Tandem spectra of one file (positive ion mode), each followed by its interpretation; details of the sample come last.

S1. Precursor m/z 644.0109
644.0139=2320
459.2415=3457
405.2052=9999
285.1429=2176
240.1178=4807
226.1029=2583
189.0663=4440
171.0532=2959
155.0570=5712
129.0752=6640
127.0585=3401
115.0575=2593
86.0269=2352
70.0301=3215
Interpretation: Formula: undetermined. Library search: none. Elutes at 2.2 min.

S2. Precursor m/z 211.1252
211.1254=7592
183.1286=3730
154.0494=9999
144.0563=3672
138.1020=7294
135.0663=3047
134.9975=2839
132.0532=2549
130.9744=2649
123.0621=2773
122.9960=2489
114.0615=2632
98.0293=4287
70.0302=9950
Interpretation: Formula: undetermined. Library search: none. Elutes at 0.9 min.

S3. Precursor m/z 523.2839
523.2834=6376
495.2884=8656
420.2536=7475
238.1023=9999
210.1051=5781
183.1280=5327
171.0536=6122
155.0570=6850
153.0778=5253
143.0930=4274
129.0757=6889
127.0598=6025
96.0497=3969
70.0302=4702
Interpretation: Losses from the precursor: CO to 495.2884. Small ions: 143.0930 C5H11N4O+. Formula: undetermined. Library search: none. Elutes at 2.4 min.

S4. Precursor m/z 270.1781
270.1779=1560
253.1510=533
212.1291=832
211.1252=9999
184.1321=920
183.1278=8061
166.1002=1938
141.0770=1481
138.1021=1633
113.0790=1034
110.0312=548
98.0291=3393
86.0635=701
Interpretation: Formula: undetermined. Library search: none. Elutes at 0.9 min.

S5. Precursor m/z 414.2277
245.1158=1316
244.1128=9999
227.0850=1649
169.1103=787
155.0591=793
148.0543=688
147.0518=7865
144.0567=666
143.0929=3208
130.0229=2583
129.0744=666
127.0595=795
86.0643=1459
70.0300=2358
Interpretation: Reads as magnesium adduct ion (MgC18H36N3O4S+). (p = 0.63). Elutes at 1.3 min.

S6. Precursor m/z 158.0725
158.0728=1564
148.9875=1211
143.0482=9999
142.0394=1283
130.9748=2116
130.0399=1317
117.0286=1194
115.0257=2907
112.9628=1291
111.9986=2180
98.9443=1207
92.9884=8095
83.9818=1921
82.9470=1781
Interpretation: Losses from the precursor: C2H4 to 130.0399. Small ions: 130.0399 C7H4N3+. Formula: undetermined. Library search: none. Elutes at 1.7 min.

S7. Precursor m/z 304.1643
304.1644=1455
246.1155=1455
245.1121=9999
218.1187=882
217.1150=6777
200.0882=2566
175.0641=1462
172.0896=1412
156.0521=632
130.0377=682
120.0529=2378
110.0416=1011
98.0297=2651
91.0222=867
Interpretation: Reads as magnesium adduct ion (MgC14H29O3Cl+). (p = 0.91). Elutes at 1.0 min.

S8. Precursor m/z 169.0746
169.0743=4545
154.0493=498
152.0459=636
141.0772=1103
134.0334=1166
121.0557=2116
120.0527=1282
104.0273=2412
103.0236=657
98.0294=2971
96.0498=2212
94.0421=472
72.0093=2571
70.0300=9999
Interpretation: Formula: undetermined. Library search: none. Elutes at 0.5 min.

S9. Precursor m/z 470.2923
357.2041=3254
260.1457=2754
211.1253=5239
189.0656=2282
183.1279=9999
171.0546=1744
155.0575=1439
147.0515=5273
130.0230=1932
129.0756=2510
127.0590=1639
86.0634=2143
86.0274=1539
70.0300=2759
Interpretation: Formula: undetermined. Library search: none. Elutes at 2.5 min.

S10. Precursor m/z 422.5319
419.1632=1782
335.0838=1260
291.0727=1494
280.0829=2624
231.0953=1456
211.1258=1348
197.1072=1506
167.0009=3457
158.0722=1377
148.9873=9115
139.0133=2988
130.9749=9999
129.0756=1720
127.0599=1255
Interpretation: Likely inorganic or metal-containing ion. This scan alone may not settle the call. (p = 0.77). Elutes at 1.7 min.

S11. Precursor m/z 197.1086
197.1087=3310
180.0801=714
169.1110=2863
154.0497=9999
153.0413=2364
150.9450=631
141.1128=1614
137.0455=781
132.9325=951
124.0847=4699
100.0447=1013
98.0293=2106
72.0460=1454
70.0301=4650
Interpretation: Formula: undetermined. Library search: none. Elutes at 1.5 min.

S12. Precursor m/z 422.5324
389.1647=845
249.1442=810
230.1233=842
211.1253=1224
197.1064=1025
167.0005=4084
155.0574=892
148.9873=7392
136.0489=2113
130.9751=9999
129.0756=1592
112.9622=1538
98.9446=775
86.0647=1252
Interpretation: Likely inorganic or metal-containing ion. (p = 0.80). Elutes at 1.1 min.

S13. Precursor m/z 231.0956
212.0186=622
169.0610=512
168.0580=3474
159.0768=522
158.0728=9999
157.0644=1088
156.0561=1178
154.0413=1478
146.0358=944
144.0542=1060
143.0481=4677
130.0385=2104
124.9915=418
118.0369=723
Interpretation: Formula: undetermined. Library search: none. Elutes at 1.6 min.

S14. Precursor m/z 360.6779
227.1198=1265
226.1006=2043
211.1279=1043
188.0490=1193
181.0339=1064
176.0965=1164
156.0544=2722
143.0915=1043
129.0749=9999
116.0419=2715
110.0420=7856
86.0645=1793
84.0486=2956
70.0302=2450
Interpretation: Formula: undetermined. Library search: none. Elutes at 2.1 min.

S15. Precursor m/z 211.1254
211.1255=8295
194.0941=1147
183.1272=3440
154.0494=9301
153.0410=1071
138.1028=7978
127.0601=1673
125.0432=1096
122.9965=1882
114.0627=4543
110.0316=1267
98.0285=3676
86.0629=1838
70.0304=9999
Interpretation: Formula: undetermined. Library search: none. Elutes at 2.1 min.

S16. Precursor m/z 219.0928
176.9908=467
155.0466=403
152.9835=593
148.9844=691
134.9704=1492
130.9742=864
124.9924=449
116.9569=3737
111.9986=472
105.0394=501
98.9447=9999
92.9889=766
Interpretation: Likely inorganic or metal-containing ion. (p = 0.80). Elutes at 1.8 min.

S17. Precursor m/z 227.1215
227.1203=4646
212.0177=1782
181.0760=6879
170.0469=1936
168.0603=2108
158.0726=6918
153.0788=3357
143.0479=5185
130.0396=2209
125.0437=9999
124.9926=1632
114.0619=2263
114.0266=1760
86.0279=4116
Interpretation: Formula: undetermined. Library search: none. Elutes at 1.8 min.

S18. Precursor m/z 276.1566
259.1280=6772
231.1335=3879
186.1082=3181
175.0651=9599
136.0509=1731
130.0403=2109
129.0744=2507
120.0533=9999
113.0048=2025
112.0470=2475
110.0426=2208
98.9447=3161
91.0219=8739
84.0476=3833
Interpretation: Losses from the precursor: CH3NO to 231.1335. Formula: undetermined. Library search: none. Elutes at 0.8 min.

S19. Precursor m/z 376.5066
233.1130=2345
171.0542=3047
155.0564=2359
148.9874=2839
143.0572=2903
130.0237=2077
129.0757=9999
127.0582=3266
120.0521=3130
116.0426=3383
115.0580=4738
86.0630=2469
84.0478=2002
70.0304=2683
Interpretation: Likely inorganic or metal-containing ion. This scan alone may not settle the call. (p = 0.53). Elutes at 2.2 min.

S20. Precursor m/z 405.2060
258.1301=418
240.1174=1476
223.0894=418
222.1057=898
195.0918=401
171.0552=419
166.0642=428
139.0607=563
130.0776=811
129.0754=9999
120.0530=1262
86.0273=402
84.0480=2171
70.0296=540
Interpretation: Reads as magnesium adduct ion (MgC14H34N2O8Na+). (p = 0.58). Elutes at 2.3 min.

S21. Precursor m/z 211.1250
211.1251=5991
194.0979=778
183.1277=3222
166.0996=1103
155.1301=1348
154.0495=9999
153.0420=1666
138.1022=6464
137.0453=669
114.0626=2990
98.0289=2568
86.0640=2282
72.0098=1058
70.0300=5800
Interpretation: Formula: undetermined. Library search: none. Elutes at 2.7 min.

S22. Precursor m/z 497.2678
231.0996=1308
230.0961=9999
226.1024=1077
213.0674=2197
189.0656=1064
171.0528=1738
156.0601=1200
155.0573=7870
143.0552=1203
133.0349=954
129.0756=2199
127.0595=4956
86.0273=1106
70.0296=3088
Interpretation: Formula: undetermined. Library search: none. Elutes at 2.3 min.

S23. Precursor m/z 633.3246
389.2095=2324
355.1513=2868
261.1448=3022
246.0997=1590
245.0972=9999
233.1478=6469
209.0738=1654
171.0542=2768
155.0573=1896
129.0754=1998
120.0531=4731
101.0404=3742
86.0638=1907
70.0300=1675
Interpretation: Formula: undetermined. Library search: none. Elutes at 2.7 min.

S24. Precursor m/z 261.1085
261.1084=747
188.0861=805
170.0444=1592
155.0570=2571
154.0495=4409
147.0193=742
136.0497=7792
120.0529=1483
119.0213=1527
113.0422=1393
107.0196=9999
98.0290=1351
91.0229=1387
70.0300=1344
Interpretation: Losses from the precursor: C3H9NO2 to 170.0444. Small ions: 154.0495 C7H8NO3+. Formula: undetermined. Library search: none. Elutes at 1.4 min.

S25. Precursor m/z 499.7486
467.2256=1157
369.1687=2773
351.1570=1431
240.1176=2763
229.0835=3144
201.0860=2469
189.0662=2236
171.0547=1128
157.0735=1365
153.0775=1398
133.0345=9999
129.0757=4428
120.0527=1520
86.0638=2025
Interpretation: Small ions: 153.0775 C6H9N4O+. Formula: undetermined. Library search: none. Elutes at 2.8 min.

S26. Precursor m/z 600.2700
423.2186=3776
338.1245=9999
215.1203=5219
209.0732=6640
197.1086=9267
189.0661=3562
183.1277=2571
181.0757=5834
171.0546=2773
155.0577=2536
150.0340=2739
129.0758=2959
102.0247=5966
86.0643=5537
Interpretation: Formula: undetermined. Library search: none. Elutes at 3.0 min.

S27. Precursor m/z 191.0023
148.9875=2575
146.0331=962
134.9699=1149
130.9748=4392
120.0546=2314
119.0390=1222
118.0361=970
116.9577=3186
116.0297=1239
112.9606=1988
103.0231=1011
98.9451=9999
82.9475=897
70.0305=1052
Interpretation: Likely inorganic or metal-containing ion. (p = 0.80). Elutes at 0.6 min.

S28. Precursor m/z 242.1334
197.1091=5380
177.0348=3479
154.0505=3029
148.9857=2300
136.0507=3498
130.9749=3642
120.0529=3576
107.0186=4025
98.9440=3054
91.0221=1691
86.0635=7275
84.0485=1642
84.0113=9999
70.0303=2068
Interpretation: Formula: undetermined. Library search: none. Elutes at 1.3 min.

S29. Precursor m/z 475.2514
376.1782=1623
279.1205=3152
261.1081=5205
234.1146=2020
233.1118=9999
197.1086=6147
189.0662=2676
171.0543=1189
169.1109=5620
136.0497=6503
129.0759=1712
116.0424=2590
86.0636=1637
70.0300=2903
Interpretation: Formula: undetermined. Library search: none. Elutes at 2.6 min.

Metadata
Species: Propionibacterium sp.
Acquired on: impact HD
Sample: material: culture extract of skin isolate; extract: SPE HLB, 100% MeOH elution; medium: TSB; setting: human skin isolate
Project: Human Skin Microbiome Isolates
Tags: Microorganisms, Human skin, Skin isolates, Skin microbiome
